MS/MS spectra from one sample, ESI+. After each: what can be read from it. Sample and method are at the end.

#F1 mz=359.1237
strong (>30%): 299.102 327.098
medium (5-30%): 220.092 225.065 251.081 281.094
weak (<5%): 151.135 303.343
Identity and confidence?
Mass differences fit CH4O to 327.098, C2H4O2 to 299.102. tR 165 s.

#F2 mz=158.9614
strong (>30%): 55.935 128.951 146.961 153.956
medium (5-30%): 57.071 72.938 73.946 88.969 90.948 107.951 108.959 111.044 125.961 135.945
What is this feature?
Reads as inorganic or metal-containing ion. (p = 0.80). tR 128 s.

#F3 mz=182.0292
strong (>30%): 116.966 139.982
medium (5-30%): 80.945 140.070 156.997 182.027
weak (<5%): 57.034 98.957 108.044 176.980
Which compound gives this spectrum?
Reads as inorganic or metal-containing ion. (p = 0.80). tR 142 s.

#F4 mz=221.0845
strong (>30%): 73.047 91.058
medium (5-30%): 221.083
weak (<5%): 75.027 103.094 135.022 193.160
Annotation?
Reads as metal adduct ion. A better scan would help confirm this. (p = 0.95). tR 115 s.

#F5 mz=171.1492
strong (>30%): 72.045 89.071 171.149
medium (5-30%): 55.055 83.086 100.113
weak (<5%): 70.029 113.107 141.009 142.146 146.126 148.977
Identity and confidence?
Ion C9H19N2O+, likely [M+H]+ of C9H18N2O; structure open. (p = 0.90). tR 122 s.
Peaks: 55.055: C4H7+ | 72.045: C3H6NO+ (C6H13N lost) | 83.086: C6H11+ (C3H8N2O lost) | 89.071: C3H9N2O+ (C6H10 lost) | 100.113: C6H14N+ (C3H5NO lost) | 171.149: C9H19N2O+ precursor
Ranked candidates for C9H18N2O [M+H]+: 3-Cyclohexyl-1,1-dimethylurea, CN(C)C(=O)NC1CCCCC1: 0.28 | other: 0.72

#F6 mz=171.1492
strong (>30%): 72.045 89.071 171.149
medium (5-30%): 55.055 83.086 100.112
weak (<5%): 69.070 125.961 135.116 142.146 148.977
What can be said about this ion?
Ion C9H19N2O+, likely [M+H]+ of C9H18N2O; structure open. (p = 0.90). tR 179 s.
Peaks: 55.055: C4H7+ | 72.045: C3H6NO+ (C6H13N lost) | 83.086: C6H11+ (C3H8N2O lost) | 89.071: C3H9N2O+ (C6H10 lost) | 100.112: C6H14N+ (C3H5NO lost) | 171.149: C9H19N2O+ precursor
Ranked candidates for C9H18N2O [M+H]+: 3-Cyclohexyl-1,1-dimethylurea, CN(C)C(=O)NC1CCCCC1: 0.28 | other: 0.72

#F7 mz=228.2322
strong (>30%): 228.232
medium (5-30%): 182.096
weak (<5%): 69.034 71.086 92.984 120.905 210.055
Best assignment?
The ion is C14H30NO+. A better scan would help confirm this. tR 134 s.

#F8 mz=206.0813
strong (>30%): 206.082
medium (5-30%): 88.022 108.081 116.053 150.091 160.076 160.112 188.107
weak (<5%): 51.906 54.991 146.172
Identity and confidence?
Best ion formula, uncertain: C11H12NO3+. tR 156 s.

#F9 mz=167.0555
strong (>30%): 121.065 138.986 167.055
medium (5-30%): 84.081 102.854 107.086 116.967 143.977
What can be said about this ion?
Reads as inorganic or metal-containing ion. A better scan would help confirm this. (p = 0.78). tR 113 s.

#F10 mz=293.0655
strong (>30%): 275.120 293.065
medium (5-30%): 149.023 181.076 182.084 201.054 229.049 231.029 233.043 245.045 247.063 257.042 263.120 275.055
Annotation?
The ion is C14H13O7+. A better scan would help confirm this. tR 144 s.

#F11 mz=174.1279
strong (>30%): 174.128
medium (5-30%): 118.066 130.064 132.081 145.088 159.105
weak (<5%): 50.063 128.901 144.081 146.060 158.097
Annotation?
Likely 2,2,4-Trimethyl-1,2-dihydroquinoline, CC1=CC(C)(C)Nc2ccccc21 (C12H15N, [M+H]+). Class: Quinolines and derivatives. (p = 0.85). tR 152 s.
Peaks: 118.066: C8H8N+ (C4H8 lost) | 130.064: C9H8N+ (C3H8 lost) | 132.081: C9H10N+ (C3H6 lost) | 144.081: C10H10N+ (C2H6 lost) | 145.088: C10H11N+• | 158.097: C11H12N+ (CH4 lost) | 159.105: C11H13N+• | 174.128: C12H16N+ precursor
Ranked candidates for C12H15N [M+H]+: 2,2,4-Trimethyl-1,2-dihydroquinoline, CC1=CC(C)(C)Nc2ccccc21: 0.85 | other: 0.15

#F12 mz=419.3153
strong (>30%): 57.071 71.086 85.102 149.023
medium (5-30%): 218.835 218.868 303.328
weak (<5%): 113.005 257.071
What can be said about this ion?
Ion C26H43O4+, likely [M+H]+ of C26H42O4; structure open. (p = 0.97). tR 137 s.
Peaks: 57.071: C4H9+ | 71.086: C5H11+ | 85.102: C6H13+ | 149.023: C8H5O3+
Ranked candidates for C26H42O4 [M+H]+: Diisononyl phthalate, CC(C)CCCCCCOC(=O)c1ccccc1C(=O)OCCCCCCC(C)C: 0.30 | Bis(3,5,5-trimethylhexyl) phthalate, CC(CCOC(=O)c1ccccc1C(=O)OCCC(C)CC(C)(C)C)CC(C)(C)C: 0.05 | bis(2,4-dimethylheptyl) benzene-1,2-dicarboxylate, CCCC(C)CC(C)COC(=O)c1ccccc1C(=O)OCC(C)CC(C)CCC: 0.03 | other: 0.62

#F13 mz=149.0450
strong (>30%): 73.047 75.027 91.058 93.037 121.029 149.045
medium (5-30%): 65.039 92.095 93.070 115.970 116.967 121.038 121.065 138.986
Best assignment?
Not annotated. tR 160 s.

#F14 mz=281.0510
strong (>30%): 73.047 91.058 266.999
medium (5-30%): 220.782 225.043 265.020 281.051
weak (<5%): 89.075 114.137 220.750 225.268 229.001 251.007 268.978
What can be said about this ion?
Reads as siloxane background ion. (p = 0.95). tR 135 s.

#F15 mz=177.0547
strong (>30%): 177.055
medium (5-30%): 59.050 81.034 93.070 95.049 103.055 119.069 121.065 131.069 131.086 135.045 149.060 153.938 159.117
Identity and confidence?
Ion C10H9O3+, likely [M+H]+ of C10H8O3; structure open. tR 126 s.

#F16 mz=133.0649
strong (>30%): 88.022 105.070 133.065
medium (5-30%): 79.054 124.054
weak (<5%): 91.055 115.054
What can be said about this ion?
The ion is C9H9O+. Much of the strong signal is not assigned to this ion. tR 134 s.

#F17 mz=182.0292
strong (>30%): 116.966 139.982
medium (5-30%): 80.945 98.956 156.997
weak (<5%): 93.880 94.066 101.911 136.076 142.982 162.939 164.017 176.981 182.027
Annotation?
Reads as inorganic or metal-containing ion. (p = 0.80). tR 115 s.

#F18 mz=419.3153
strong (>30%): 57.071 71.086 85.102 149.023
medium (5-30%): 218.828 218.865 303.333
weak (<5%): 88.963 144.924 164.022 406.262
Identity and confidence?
Ion C26H43O4+, likely [M+H]+ of C26H42O4; structure open. (p = 0.96). tR 115 s.
Peaks: 57.071: C4H9+ | 71.086: C5H11+ | 85.102: C6H13+ | 149.023: C8H5O3+
Ranked candidates for C26H42O4 [M+H]+: Diisononyl phthalate, CC(C)CCCCCCOC(=O)c1ccccc1C(=O)OCCCCCCC(C)C: 0.30 | Bis(3,5,5-trimethylhexyl) phthalate, CC(CCOC(=O)c1ccccc1C(=O)OCCC(C)CC(C)(C)C)CC(C)(C)C: 0.05 | bis(2,4-dimethylheptyl) benzene-1,2-dicarboxylate, CCCC(C)CC(C)COC(=O)c1ccccc1C(=O)OCC(C)CC(C)CCC: 0.03 | other: 0.62

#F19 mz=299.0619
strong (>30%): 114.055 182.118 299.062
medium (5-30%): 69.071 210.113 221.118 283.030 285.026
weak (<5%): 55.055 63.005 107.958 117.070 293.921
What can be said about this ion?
Best ion formula, uncertain: C12H16N2O3PS+. A better scan would help confirm this. tR 180 s.

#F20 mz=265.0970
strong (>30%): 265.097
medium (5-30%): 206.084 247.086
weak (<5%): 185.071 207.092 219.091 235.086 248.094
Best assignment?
Likely Perlolyrine, OCc1ccc(-c2nccc3c2[nH]c2ccccc23)o1 (C16H12N2O2, [M+H]+). (p = 0.73). tR 147 s.
Peaks: 185.071: C11H9N2O+ (C5H4O lost) | 206.084: C14H10N2+• | 207.092: C14H11N2+ (C2H2O2 lost) | 219.091: C15H11N2+ (CH2O2 lost) | 235.086: C15H11N2O+ (CH2O lost) | 247.086: C16H11N2O+ (H2O lost) | 265.097: C16H13N2O2+ precursor
Ranked candidates for C16H12N2O2 [M+H]+: Perlolyrine, OCc1ccc(-c2nccc3c2[nH]c2ccccc23)o1: 0.73 | other: 0.27

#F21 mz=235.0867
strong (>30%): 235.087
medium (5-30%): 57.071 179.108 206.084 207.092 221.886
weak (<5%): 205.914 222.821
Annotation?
The ion is C15H11N2O+. tR 156 s.

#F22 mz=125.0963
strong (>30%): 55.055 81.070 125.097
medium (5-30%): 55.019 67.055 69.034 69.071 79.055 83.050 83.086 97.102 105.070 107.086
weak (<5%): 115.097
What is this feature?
Ion C8H13O+, likely [M+H]+ of C8H12O; structure open. (p = 0.78). tR 165 s.
Peaks: 55.019: C3H3O+ (C5H10 lost) | 55.055: C4H7+ (C4H6O lost) | 67.055: C5H7+ (C3H6O lost) | 69.034: C4H5O+ (C4H8 lost) | 69.071: C5H9+ (C3H4O lost) | 79.055: C6H7+ (C2H6O lost) | 81.070: C6H9+ (C2H4O lost) | 83.050: C5H7O+ (C3H6 lost) | 83.086: C6H11+ (C2H2O lost) | 97.102: C7H13+ (CO lost) | 107.086: C8H11+ (H2O lost) | 125.097: C8H13O+ precursor

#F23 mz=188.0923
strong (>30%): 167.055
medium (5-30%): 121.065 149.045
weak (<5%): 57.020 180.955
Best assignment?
Reads as siloxane background ion. (p = 0.95). tR 175 s.

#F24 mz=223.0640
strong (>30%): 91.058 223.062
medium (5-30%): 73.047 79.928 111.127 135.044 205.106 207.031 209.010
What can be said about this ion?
Reads as metal adduct ion. A better scan would help confirm this. (p = 0.82). tR 145 s.

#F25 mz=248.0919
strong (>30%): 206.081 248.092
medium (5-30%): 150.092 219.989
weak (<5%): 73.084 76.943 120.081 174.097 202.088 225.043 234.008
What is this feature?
Best ion formula, uncertain: C13H14NO4+. (p = 0.51). tR 168 s.
Peaks: 150.092: C9H12NO+ (C4H2O3 lost) | 206.081: C11H12NO3+ (C2H2O lost) | 248.092: C13H14NO4+ precursor

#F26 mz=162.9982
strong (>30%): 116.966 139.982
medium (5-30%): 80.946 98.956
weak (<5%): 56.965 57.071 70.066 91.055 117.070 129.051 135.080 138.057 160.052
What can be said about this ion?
Reads as inorganic or metal-containing ion. (p = 0.80). tR 139 s.

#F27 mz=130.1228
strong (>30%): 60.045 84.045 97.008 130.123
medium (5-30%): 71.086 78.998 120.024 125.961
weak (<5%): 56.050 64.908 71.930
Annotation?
Ion C7H16NO+, likely [M+H]+ of C7H15NO; structure open. tR 122 s.

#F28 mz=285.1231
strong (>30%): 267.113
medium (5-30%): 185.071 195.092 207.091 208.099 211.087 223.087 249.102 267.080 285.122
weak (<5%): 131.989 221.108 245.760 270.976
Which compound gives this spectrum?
Tentatively Fusarindole D, O=C(CCC(O)CO)c1nccc2c1[nH]c1ccccc12 or a related isomer (C16H16N2O3, [M+H]+). Class: Harmala alkaloids. (p = 0.51). tR 118 s.
Peaks: 185.071: C11H9N2O+ | 195.092: C13H11N2+ (C3H6O3 lost) | 207.091: C14H11N2+ (C2H6O3 lost) | 211.087: C13H11N2O+ (C3H6O2 lost) | 223.087: C14H11N2O+ (C2H6O2 lost) | 249.102: C16H13N2O+ (2 H2O lost) | 267.113: C16H15N2O2+ (H2O lost) | 285.122: C16H17N2O3+ precursor
Ranked candidates for C16H16N2O3 [M+H]+: Fusarindole D, O=C(CCC(O)CO)c1nccc2c1[nH]c1ccccc12: 0.31 | Fusarindole E, O=C(c1nccc2c1[nH]c1ccccc12)C(O)CCCO: 0.08 | CC(O)C(O)CC(=O)c1nccc2c1[nH]c1ccccc12 (in silico): 0.03 | other: 0.58

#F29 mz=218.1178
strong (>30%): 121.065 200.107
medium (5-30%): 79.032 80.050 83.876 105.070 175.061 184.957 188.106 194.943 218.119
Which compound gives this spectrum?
Ion C13H16NO2+, likely [M+H]+ of C13H15NO2; structure open. (p = 0.88). tR 174 s.
Peaks: 80.050: C5H6N+ | 105.070: C8H9+ | 121.065: C8H9O+ (C5H7NO lost) | 188.106: C12H14NO+ (CH2O lost) | 200.107: C13H14NO+ (H2O lost) | 218.119: C13H16NO2+ precursor
Ranked candidates for C13H15NO2 [M+H]+: OCc1cccn1CCc1ccc(O)cc1 (in silico): 0.14 | [4-[[3-(hydroxymethyl)pyrrol-1-yl]methyl]phenyl]methanol, OCc1ccc(Cn2ccc(CO)c2)cc1: 0.05 | other: 0.81

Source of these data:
The study covers: Botrytis cinerea, Bacillus subtilis
Mass spectrometer: Q Exactive HF
Method: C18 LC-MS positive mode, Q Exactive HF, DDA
Data set: Botrytis-Bacillus - Interaction
MassIVE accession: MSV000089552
